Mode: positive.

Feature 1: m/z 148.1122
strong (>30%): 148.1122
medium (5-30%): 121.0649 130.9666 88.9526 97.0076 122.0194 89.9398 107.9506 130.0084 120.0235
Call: Tentative composition C10H14N+. This spectrum alone may not be enough to confirm it. Observed at 159 s.

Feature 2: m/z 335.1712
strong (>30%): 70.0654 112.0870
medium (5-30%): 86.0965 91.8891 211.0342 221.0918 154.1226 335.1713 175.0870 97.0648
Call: Tentative composition C16H23N4O4+. Observed at 160 s.

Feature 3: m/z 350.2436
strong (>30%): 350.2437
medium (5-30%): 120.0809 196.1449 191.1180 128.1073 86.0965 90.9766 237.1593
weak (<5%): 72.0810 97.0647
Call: By mass alone: 128.1073 C7H14NO+, 120.0809 C8H10N+, 97.0647 C6H9O+, 86.0965 C5H12N+, 72.0810 C4H10N+. Possible markers: 120.0809 (phenylalanine immonium), 86.0965 (leucine or isoleucine immonium). Tentative formulas, best first: C19H32N3O3+, score 0.57. If right, neutral C19H31N3O3, [M+H]+. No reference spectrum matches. Observed at 162 s.

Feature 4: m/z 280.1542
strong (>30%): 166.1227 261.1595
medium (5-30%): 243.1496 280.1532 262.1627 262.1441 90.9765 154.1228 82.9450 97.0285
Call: Precursor loses H2O to 262.1441. Composition C15H22NO4+; not identified further. Observed at 166 s.

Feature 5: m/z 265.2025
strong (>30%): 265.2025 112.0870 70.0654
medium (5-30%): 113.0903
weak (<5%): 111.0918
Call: By mass alone: 112.0870 C5H10N3+, 70.0654 C4H8N+. Possible markers: 70.0654 (proline immonium). Tentative formulas, best first: C14H25N4O+, score 0.75. If right, neutral C14H24N4O, [M+H]+. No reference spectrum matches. Observed at 173 s.

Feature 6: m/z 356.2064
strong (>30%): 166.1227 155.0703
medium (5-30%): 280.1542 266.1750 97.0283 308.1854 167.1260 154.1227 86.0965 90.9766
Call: By mass alone: 166.1227 C10H16NO+, 155.0703 C8H11O3+, 154.1227 C9H16NO+, 97.0283 C5H5O2+, 86.0965 C5H12N+. Tentative formulas, best first: C18H30NO6+, score 0.72. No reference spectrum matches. Observed at 177 s.

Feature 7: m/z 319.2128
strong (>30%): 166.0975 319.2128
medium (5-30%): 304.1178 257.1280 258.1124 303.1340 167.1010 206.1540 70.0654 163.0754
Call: By mass alone: 166.0975 C8H12N3O+, 70.0654 C4H8N+. Tentative formulas, best first: C17H27N4O2+, score 0.14. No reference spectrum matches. Observed at 184 s.

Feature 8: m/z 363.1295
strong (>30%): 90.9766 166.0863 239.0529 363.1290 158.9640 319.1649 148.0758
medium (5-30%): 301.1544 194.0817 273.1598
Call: By mass alone: 166.0863 C9H12NO2+. No formula scored well. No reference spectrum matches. Observed at 198 s.

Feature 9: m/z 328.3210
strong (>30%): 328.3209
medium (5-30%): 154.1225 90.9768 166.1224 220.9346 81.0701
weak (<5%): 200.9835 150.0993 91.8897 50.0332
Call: Ion C20H42NO2+, likely [M+H]+ of C20H41NO2; structure open. Observed at 200 s.

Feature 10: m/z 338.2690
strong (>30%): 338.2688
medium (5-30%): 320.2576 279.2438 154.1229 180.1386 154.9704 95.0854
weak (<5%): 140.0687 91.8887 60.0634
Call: Precursor loses H2O to 320.2576. Ion C20H36NO3+, likely [M+H]+ of C20H35NO3; structure open. Observed at 208 s.

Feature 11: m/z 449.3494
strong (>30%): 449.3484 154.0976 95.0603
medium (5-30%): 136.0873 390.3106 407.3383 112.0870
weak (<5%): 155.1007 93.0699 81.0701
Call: Precursor loses C2H2O to 407.3383. By mass alone: 154.0976 C7H12N3O+, 136.0873 C7H10N3+, 112.0870 C5H10N3+, 95.0603 C5H7N2+, 93.0699 C7H9+, 81.0701 C6H9+. No formula scored well. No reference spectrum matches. Observed at 213 s.

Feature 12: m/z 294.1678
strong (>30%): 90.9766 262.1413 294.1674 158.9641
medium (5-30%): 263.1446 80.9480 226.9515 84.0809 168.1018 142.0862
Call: Precursor loses CH4O to 262.1413. Tentative composition C14H25NNaO4+. This ion alone may not settle the call. Much of the strong signal is not assigned to this ion. Observed at 214 s.

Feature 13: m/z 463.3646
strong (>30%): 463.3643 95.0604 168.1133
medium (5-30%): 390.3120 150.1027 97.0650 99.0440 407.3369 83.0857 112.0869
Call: By mass alone: 168.1133 C8H14N3O+, 150.1027 C8H12N3+, 112.0869 C5H10N3+, 99.0440 C5H7O2+, 97.0650 C6H9O+, 95.0604 C5H7N2+, 83.0857 C6H11+. Tentative formulas, best first: C26H47N4O3+, score 0.18. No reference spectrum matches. Observed at 233 s.

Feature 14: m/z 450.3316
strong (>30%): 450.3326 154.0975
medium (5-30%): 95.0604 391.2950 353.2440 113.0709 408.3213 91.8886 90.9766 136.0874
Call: Precursor loses C2H2O to 408.3213. By mass alone: 154.0975 C7H12N3O+, 136.0874 C7H10N3+, 113.0709 C5H9N2O+, 95.0604 C5H7N2+. Tentative formulas, best first: C25H44N3O4+, score 0.70. If right, neutral C25H43N3O4, [M+H]+. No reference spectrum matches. Observed at 235 s.

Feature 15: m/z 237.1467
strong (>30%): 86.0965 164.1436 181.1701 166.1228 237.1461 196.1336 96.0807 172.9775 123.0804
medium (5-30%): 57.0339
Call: By mass alone: 166.1228 C10H16NO+, 164.1436 C11H18N+, 123.0804 C8H11O+, 86.0965 C5H12N+, 57.0339 C3H5O+. Possible markers: 86.0965 (leucine or isoleucine immonium). No formula scored well. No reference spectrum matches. Observed at 243 s.

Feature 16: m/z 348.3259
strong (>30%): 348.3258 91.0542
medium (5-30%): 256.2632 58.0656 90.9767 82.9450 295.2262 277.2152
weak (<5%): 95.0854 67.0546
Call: Ion C23H42NO+, likely [M]+ of C23H42NO; structure open. Likely class: Benzene and substituted derivatives. A better scan would help confirm this. Observed at 254 s.
Structure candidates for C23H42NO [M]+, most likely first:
- C[N+](C)(CCCCCCCCCCCCCCO)Cc1ccccc1 (in silico): 0.18
- not listed: 0.82

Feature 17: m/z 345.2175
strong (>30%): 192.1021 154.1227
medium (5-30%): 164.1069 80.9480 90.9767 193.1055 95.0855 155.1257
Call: Tentative composition C20H29N2O3+. Observed at 276 s.

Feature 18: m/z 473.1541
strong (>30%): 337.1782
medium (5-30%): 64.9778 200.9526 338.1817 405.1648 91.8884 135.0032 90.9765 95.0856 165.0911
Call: By mass alone: 165.0911 C10H13O2+, 95.0856 C7H11+. No formula scored well. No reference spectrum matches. Observed at 339 s.

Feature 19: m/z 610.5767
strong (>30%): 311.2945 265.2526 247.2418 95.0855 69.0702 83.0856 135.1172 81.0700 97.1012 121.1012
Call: Tentatively 2-[(Z)-octadec-9-enoyl]oxyethyl octadecanoate, CCCCCCCCC=CCCCCCCCC(=O)OCCOC(=O)CCCCCCCCCCCCCCCCC or a related isomer (C38H72O4, [M+NH4]+). Likely class: Fatty Acyls. Observed at 433 s.

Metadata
Organism: Homo sapiens
MS platform: Q Exactive
Preparation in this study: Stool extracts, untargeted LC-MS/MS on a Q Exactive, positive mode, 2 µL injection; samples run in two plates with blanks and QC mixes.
Clinical group: schizophrenia
Method: positive mode, Q Exactive
Material: stool
Project: Schizophrenia and aging study
Keywords: Metabolomics, Stool, LC/MS
